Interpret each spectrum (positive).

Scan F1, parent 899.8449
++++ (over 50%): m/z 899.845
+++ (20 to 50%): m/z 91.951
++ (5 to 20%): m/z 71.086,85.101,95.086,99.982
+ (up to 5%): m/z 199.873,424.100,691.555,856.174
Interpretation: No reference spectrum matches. No confident formula. Fragments with one fitting formula: 95.086 C7H11+, 85.101 C6H13+, 71.086 C5H11+. Eluted at 1355 s. Energy setting: 27.5.

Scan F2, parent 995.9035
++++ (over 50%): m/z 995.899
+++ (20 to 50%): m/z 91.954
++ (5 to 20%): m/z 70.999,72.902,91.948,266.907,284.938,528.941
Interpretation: Ion formula probably C63H120NaO6+. This ion alone may not settle the call. Eluted at 1355 s. Energy setting: 27.5.

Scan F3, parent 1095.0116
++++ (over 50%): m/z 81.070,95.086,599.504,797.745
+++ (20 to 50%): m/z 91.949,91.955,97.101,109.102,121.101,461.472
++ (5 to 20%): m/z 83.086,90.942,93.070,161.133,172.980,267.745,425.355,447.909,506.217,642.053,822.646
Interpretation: Ion formula probably C71H132NO6+. Eluted at 1355 s. Energy setting: 27.5.
Peak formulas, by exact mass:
m/z 81.070 C6H9+
m/z 83.086 C6H11+
m/z 93.070 C7H9+
m/z 95.086 C7H11+
m/z 97.101 C7H13+
m/z 109.102 C8H13+
m/z 121.101 C9H13+
m/z 161.133 C12H17+
m/z 461.472 C32H61O+
m/z 797.745 C53H97O4+

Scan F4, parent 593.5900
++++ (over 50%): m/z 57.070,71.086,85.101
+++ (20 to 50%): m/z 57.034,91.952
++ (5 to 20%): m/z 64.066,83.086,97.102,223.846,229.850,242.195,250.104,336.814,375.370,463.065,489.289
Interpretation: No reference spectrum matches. Tentative formulas, best first: C39H77O3+ (54% of fragment height). Fragments with one fitting formula: 97.102 C7H13+, 85.101 C6H13+, 83.086 C6H11+, 71.086 C5H11+, 57.070 C4H9+, 57.034 C3H5O+. Eluted at 1355 s. Energy setting: 27.5.

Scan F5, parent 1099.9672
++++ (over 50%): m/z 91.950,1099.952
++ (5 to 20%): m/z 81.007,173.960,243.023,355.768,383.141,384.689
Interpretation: Ion formula probably C71H128NaO6+. This ion alone may not settle the call. Some main peaks are unassigned, so the spectrum may be mixed. Eluted at 1356 s. Energy setting: 27.5.

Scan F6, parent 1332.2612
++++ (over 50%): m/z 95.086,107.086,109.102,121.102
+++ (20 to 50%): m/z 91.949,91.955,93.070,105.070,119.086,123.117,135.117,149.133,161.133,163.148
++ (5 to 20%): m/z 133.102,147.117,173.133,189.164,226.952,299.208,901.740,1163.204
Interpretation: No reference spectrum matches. No confident formula. Fragments with one fitting formula: 173.133 C13H17+, 163.148 C12H19+, 161.133 C12H17+, 149.133 C11H17+, 147.117 C11H15+, 135.117 C10H15+, 133.102 C10H13+, 123.117 C9H15+, 121.102 C9H13+, 119.086 C9H11+, 109.102 C8H13+, 107.086 C8H11+, 105.070 C8H9+, 95.086 C7H11+, 93.070 C7H9+. Eluted at 1359 s. Energy setting: 27.5.

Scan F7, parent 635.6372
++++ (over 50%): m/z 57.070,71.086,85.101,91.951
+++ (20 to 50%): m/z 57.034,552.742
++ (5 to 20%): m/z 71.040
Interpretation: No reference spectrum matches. No confident formula. Fragments with one fitting formula: 85.101 C6H13+, 71.086 C5H11+, 57.070 C4H9+, 57.034 C3H5O+. Eluted at 1359 s. Energy setting: 27.5.

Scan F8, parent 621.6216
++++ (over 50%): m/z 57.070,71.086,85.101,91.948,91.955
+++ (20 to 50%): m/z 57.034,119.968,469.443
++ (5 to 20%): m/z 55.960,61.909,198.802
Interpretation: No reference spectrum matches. No confident formula. Fragments with one fitting formula: 85.101 C6H13+, 71.086 C5H11+, 57.070 C4H9+, 57.034 C3H5O+. Eluted at 1360 s. Energy setting: 27.5.

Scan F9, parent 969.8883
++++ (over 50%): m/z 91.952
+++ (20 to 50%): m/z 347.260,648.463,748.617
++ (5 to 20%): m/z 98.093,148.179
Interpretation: Ion formula probably C61H118NaO6+. This ion alone may not settle the call. Some main peaks are unassigned, so the spectrum may be mixed. Eluted at 1360 s. Energy setting: 27.5.

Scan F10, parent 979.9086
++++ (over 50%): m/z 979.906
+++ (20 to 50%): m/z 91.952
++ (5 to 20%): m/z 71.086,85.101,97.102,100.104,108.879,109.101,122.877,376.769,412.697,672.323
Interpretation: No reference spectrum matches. No confident formula. Fragments with one fitting formula: 109.101 C8H13+, 97.102 C7H13+, 85.101 C6H13+, 71.086 C5H11+. Eluted at 1361 s. Energy setting: 27.5.

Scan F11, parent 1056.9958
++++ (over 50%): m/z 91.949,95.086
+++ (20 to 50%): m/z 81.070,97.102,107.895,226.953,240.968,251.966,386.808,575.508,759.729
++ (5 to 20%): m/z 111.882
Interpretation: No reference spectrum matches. No confident formula. Fragments with one fitting formula: 97.102 C7H13+, 95.086 C7H11+, 81.070 C6H9+. Eluted at 1361 s. Energy setting: 27.5.

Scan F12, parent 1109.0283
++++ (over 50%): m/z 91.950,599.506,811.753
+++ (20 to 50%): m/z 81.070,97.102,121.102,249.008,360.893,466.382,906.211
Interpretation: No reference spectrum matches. No confident formula. Fragments with one fitting formula: 121.102 C9H13+, 97.102 C7H13+, 81.070 C6H9+. Eluted at 1362 s. Energy setting: 27.5.

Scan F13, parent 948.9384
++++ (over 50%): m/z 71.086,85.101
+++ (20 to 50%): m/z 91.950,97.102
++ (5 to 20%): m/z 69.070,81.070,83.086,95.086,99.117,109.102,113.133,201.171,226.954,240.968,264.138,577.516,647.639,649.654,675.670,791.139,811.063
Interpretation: Ion formula probably C61H122NO5+. Confidence 0.58. Eluted at 1366 s. Energy setting: 27.5.
Peak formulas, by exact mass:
m/z 69.070 C5H9+
m/z 71.086 C5H11+
m/z 81.070 C6H9+
m/z 83.086 C6H11+
m/z 85.101 C6H13+
m/z 95.086 C7H11+
m/z 97.102 C7H13+
m/z 99.117 C7H15+
m/z 109.102 C8H13+
m/z 113.133 C8H17+
m/z 647.639 C43H83O3+
m/z 649.654 C43H85O3+
m/z 675.670 C45H87O3+

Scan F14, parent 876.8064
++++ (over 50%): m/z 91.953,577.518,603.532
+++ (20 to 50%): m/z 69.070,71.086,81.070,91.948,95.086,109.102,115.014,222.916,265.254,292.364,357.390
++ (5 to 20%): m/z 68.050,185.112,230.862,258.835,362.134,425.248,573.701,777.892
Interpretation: Ion formula probably C55H106NO6+. Class: Glycerolipids. Confidence 0.74. Eluted at 1366 s. Energy setting: 27.5.
Peak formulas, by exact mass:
m/z 69.070 C5H9+
m/z 71.086 C5H11+
m/z 81.070 C6H9+
m/z 95.086 C7H11+
m/z 109.102 C8H13+
m/z 265.254 C18H33O+
m/z 577.518 C37H69O4+
m/z 603.532 C39H71O4+

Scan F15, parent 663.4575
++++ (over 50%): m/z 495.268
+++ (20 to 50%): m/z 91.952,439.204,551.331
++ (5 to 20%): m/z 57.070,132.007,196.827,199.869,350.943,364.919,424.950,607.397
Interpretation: Likely Tris(2,4-di-tert-butylphenyl)phosphate, CC(C)(C)c1ccc(OP(=O)(Oc2ccc(C(C)(C)C)cc2C(C)(C)C)Oc2ccc(C(C)(C)C)cc2C(C)(C)C)c(C(C)(C)C)c1 or a close isomer (C42H63O4P, [M+H]+). Confidence 0.84. Eluted at 1367 s. Energy setting: 27.5.
Peak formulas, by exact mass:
m/z 57.070 C4H9+
m/z 439.204 C26H32O4P+
m/z 495.268 C30H40O4P+
m/z 551.331 C34H48O4P+
m/z 607.397 C38H56O4P+
Candidates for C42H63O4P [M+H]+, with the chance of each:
Tris(2,4-di-tert-butylphenyl)phosphate, CC(C)(C)c1ccc(OP(=O)(Oc2ccc(C(C)(C)C)cc2C(C)(C)C)Oc2ccc(C(C)(C)C)cc2C(C)(C)C)c(C(C)(C)C)c1 0.37
tris(3,5-ditert-butylphenyl) phosphate, CC(C)(C)c1cc(OP(=O)(Oc2cc(C(C)(C)C)cc(C(C)(C)C)c2)Oc2cc(C(C)(C)C)cc(C(C)(C)C)c2)cc(C(C)(C)C)c1 0.04
not listed 0.59

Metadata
Instrument: Thermo Q Exactive Orbitrap
Sample: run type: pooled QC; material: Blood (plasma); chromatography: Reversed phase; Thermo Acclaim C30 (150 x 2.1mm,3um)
Title: Diet modulates the protective effects of dimethyl fumarate mediated by the immunometabolic neutrophil receptor HCA2 - Lipidomics
Repository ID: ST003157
